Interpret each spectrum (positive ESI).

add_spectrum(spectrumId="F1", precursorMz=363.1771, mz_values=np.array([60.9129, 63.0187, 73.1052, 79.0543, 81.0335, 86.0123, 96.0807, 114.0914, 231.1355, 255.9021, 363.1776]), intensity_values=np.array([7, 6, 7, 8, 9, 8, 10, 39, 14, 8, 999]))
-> Mass differences fit C5H8O4 to 231.1355. By mass alone: 114.0914 C6H12NO+, 96.0807 C6H10N+, 81.0335 C5H5O+, 79.0543 C6H7+. RT 6.4 min. Collision energy 60.

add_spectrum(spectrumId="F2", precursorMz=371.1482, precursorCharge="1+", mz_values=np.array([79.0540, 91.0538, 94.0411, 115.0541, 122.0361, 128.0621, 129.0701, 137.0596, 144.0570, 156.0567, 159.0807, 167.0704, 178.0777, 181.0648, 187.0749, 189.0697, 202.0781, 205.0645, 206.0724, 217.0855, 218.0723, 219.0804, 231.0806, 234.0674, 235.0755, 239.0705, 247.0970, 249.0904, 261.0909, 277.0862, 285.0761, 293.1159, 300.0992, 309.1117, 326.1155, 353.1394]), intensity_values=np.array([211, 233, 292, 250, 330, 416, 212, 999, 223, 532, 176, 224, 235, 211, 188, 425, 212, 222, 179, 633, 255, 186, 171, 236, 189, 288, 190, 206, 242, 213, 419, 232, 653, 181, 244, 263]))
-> Likely Medioresil, COc1cc(C2OCC3C(c4cc(OC)c(O)c(OC)c4)OCC23)ccc1O or a close isomer (C21H24O7, [M+H-H2O]+). Estimated probability 0.82. RT 6.4 min. Collision energy 60.
Peaks: 79.0540 = C6H7+; 91.0538 = C7H7+; 94.0411 = C6H6O+•; 115.0541 = C9H7+; 122.0361 = C7H6O2+•; 128.0621 = C10H8+•; 129.0701 = C10H9+; 137.0596 = C8H9O2+; 144.0570 = C10H8O+•; 156.0567 = C11H8O+•; 159.0807 = C11H11O+; 167.0704 = C9H11O3+; 178.0777 = C14H10+•; 181.0648 = C13H9O+; 187.0749 = C12H11O2+; 189.0697 = C15H9+; 202.0781 = C16H10+•; 205.0645 = C15H9O+; 206.0724 = C15H10O+•; 217.0855 = C13H13O3+; 218.0723 = C16H10O+•; 219.0804 = C16H11O+; 234.0674 = C16H10O2+•; 235.0755 = C16H11O2+; 239.0705 = C15H11O3+; 247.0970 = C14H15O4+; 249.0904 = C17H13O2+; 261.0909 = C18H13O2+; 277.0862 = C18H13O3+ loss of C3H10O3; 285.0761 = C16H13O5+ loss of C5H10O; 300.0992 = C17H16O5+•; 309.1117 = C19H17O4+ loss of C2H6O2; 326.1155 = C19H18O5+•
Candidates for C21H24O7 [M+H-H2O]+, with the chance of each: Medioresil, COc1cc(C2OCC3C(c4cc(OC)c(O)c(OC)c4)OCC23)ccc1O, p=49%; something else, p=51%

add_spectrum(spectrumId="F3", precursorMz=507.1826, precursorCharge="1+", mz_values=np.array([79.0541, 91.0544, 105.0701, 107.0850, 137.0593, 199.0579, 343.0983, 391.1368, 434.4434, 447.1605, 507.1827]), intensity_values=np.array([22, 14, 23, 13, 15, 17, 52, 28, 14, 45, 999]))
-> C23H32NaO11+; most likely C23H32O11 as [M+Na]+. No structure assigned. Likely class: Saccharolipids. Estimated probability 0.96. RT 6.5 min. Collision energy 60.
Peaks: 79.0541 = C6H7+; 91.0544 = C7H7+; 105.0701 = C8H9+; 107.0850 = C8H11+; 137.0593 = C8H9O2+; 199.0579 = C7H12NaO5+; 391.1368 = C18H24NaO8+; 507.1827 = C23H32NaO11+ (precursor)
Candidates for C23H32O11 [M+Na]+, with the chance of each: C=CCc1ccc(OC2OC(COC(=O)CC(C)(O)CC(=O)OC)C(O)C(O)C2O)c(OC)c1 (in silico), p=12%; something else, p=88%

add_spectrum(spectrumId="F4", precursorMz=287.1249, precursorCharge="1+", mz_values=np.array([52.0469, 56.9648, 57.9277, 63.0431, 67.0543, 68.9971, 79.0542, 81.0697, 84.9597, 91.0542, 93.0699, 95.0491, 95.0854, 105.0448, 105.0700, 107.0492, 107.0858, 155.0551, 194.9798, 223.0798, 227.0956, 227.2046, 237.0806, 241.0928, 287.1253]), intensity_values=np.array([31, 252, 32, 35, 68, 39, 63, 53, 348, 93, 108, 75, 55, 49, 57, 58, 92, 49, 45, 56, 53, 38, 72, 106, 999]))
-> Ion formula probably C15H20NaO4+. This spectrum alone may not be enough to confirm it. RT 6.5 min. Collision energy 60.

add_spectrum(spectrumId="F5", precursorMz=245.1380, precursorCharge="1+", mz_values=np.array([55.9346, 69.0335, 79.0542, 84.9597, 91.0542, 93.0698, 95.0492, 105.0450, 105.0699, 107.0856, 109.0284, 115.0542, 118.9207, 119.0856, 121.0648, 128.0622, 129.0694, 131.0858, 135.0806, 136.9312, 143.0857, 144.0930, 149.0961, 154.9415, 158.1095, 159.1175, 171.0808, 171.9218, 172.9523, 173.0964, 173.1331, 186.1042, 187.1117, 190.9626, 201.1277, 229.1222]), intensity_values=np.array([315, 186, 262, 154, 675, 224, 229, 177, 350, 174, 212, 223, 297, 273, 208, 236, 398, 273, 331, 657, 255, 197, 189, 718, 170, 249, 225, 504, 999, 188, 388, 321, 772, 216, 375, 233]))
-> Ion formula C12H21O5+; adduct and structure open. This ion alone may not settle the call. RT 6.5 min. Collision energy 60.

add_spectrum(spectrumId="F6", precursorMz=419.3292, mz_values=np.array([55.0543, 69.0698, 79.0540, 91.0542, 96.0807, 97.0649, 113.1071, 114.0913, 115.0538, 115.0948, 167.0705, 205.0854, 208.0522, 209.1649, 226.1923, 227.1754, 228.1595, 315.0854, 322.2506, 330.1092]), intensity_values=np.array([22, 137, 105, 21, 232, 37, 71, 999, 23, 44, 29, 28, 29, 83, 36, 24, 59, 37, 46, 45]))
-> By mass alone: 114.0913 C6H12NO+, 113.1071 C6H13N2+, 96.0807 C6H10N+, 79.0540 C6H7+, 69.0698 C5H9+. The spectrum may be mixed. RT 6.6 min. Collision energy 60.

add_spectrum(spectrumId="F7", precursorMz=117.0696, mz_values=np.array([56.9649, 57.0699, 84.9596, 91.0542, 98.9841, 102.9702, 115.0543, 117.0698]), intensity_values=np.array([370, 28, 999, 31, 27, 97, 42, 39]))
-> Ion formula C9H9+; adduct and structure open. Possibly formed in the source. Much of the strong signal is not assigned to this ion. The spectrum may be mixed. RT 6.7 min. Collision energy 60.

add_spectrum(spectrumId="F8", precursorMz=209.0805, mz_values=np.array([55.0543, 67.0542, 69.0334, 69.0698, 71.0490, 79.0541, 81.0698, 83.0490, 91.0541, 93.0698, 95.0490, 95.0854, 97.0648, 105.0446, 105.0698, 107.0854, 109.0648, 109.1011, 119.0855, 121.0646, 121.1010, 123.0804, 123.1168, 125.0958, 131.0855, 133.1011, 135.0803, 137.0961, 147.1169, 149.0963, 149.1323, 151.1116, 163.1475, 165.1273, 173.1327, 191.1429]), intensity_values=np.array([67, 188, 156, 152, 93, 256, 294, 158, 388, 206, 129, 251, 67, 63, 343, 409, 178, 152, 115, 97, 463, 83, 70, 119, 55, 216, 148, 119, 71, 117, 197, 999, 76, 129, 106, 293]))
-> Ion formula C11H13O4+; adduct and structure open. Estimated probability 0.99. The spectrum may be mixed. RT 6.8 min. Collision energy 60.
Peaks: 55.0543 = C4H7+; 67.0542 = C5H7+; 69.0334 = C4H5O+; 69.0698 = C5H9+; 71.0490 = C4H7O+; 79.0541 = C6H7+; 81.0698 = C6H9+; 83.0490 = C5H7O+; 91.0541 = C7H7+; 93.0698 = C7H9+; 95.0490 = C6H7O+; 95.0854 = C7H11+; 97.0648 = C6H9O+; 105.0698 = C8H9+; 107.0854 = C8H11+; 109.0648 = C7H9O+; 109.1011 = C8H13+ loss of C3O4; 119.0855 = C9H11+ loss of C2H2O4; 121.0646 = C8H9O+ loss of C3H4O3; 121.1010 = C9H13+ loss of C2O4; 123.0804 = C8H11O+ loss of C3H2O3; 125.0958 = C8H13O+ loss of C3O3; 131.0855 = C10H11+ loss of CH2O4; 135.0803 = C9H11O+ loss of C2H2O3; 137.0961 = C9H13O+ loss of C2O3

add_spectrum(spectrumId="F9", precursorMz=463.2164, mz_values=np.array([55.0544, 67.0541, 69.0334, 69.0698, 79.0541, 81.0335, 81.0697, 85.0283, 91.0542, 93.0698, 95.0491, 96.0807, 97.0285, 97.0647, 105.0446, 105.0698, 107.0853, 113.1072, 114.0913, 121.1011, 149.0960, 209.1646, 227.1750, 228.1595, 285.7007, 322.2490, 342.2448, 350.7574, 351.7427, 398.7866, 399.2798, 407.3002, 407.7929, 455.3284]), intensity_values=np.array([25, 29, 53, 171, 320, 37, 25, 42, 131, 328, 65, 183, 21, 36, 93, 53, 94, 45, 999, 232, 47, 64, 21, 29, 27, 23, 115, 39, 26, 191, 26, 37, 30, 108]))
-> Ion formula C21H35O11+; adduct and structure open. A better scan would help confirm this. Much of the strong signal is not assigned to this ion. RT 6.9 min. Collision energy 60.

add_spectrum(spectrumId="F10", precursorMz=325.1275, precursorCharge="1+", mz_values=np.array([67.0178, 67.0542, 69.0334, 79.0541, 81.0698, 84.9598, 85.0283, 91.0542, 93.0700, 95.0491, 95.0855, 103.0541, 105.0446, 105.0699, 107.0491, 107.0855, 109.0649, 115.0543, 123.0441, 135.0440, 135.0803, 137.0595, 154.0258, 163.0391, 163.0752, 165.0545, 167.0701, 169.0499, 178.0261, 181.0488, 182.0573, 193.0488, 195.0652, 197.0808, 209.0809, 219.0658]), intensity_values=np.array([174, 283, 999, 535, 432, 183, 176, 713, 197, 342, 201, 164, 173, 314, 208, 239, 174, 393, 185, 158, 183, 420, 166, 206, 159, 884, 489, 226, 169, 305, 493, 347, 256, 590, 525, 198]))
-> C16H21O7+; most likely C16H20O7 as [M+H]+. No structure assigned. Estimated probability 0.74. RT 6.9 min. Collision energy 60.
Peaks: 67.0178 = C4H3O+; 67.0542 = C5H7+; 69.0334 = C4H5O+; 79.0541 = C6H7+; 81.0698 = C6H9+; 85.0283 = C4H5O2+; 91.0542 = C7H7+; 93.0700 = C7H9+; 95.0491 = C6H7O+; 95.0855 = C7H11+; 103.0541 = C8H7+; 105.0699 = C8H9+; 107.0491 = C7H7O+; 107.0855 = C8H11+; 109.0649 = C7H9O+; 115.0543 = C9H7+; 123.0441 = C7H7O2+; 135.0440 = C8H7O2+; 135.0803 = C9H11O+; 137.0595 = C8H9O2+; 154.0258 = C7H6O4+•; 163.0391 = C9H7O3+; 163.0752 = C10H11O2+; 165.0545 = C9H9O3+; 167.0701 = C9H11O3+; 169.0499 = C8H9O4+; 178.0261 = C9H6O4+•; 181.0488 = C9H9O4+; 182.0573 = C9H10O4+•; 193.0488 = C10H9O4+; 195.0652 = C10H11O4+; 197.0808 = C10H13O4+; 209.0809 = C11H13O4+; 219.0658 = C12H11O4+

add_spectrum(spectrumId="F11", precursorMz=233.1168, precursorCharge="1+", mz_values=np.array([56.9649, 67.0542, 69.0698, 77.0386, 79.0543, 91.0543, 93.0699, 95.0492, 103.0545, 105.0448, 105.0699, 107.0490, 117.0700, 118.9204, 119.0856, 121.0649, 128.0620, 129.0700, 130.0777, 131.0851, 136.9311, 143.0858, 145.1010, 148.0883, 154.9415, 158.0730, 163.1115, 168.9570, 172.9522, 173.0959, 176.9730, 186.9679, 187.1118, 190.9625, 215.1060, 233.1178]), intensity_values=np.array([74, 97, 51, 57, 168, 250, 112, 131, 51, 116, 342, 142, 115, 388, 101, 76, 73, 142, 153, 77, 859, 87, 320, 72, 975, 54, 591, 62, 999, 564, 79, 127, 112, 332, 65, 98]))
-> Ion formula probably C14H17O3+. Much of the strong signal is not assigned to this ion. RT 6.9 min. Collision energy 60.

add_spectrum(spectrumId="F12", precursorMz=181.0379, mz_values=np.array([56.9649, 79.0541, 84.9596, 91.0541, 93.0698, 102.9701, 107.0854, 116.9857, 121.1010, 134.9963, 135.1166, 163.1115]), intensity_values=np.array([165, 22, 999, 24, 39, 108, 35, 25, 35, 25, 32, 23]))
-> Reads as inorganic or metal-containing ion. Estimated probability 0.80. The spectrum may be mixed. RT 7.0 min. Collision energy 60.

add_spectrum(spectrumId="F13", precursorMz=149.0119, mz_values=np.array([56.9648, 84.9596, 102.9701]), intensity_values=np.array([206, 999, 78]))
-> Likely calcium adduct ion: CaC3H9O4+. Estimated probability 0.96. RT 7.0 min. Collision energy 60.

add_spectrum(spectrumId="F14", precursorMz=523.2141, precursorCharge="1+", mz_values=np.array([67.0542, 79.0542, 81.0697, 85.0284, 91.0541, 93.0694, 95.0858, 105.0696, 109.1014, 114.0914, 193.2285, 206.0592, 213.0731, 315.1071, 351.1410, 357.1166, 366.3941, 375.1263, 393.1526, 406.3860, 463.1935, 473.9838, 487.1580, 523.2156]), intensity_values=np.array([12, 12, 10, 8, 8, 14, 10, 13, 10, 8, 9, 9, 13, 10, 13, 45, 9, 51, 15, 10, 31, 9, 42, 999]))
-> Ion formula probably C24H36NaO11+. Estimated probability 0.55. RT 7.1 min. Collision energy 60.
Peaks: 67.0542 = C5H7+; 79.0542 = C6H7+; 81.0697 = C6H9+; 85.0284 = C4H5O2+; 91.0541 = C7H7+; 93.0694 = C7H9+; 95.0858 = C7H11+; 105.0696 = C8H9+; 109.1014 = C8H13+; 213.0731 = C8H14NaO5+; 315.1071 = C14H19O8+; 351.1410 = C16H24NaO7+; 375.1263 = C14H24NaO10+; 393.1526 = C18H26NaO8+; 463.1935 = C22H32NaO9+ loss of C2H4O2; 523.2156 = C24H36NaO11+ (precursor)

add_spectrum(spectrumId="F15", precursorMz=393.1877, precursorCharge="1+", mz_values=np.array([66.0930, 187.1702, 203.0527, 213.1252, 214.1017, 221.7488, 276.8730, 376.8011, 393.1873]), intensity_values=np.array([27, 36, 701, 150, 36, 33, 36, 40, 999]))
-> Ion formula probably C19H30NaO7+. Estimated probability 0.61. RT 7.1 min. Collision energy 60.
Peaks: 203.0527 = C6H12NaO6+; 213.1252 = C13H18NaO+; 393.1873 = C19H30NaO7+ (precursor)
Candidates for C19H30O7 [M+Na]+, with the chance of each: CC(=O)C=CC1C(C)=CC(OC2OC(CO)C(O)C(O)C2O)CC1(C)C, p=11%; something else, p=89%

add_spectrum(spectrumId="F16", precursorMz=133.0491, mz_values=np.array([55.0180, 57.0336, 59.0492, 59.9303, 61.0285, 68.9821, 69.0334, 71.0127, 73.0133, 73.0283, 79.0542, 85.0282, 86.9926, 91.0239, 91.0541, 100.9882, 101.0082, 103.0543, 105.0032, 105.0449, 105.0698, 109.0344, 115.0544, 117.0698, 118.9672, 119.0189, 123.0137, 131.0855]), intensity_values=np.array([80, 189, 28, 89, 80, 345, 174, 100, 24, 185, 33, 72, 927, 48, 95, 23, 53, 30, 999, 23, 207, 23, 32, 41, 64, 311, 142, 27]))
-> Ion formula probably C5H9O4+. Much of the strong signal is not assigned to this ion. The spectrum may be mixed. RT 7.2 min. Collision energy 60.

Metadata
Organism: Quercus ilex
MS platform: Thermo Q Exactive Orbitrap
Material: leaf
Treatment: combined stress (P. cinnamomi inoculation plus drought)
Method: positive mode
Time: day 12
Sample: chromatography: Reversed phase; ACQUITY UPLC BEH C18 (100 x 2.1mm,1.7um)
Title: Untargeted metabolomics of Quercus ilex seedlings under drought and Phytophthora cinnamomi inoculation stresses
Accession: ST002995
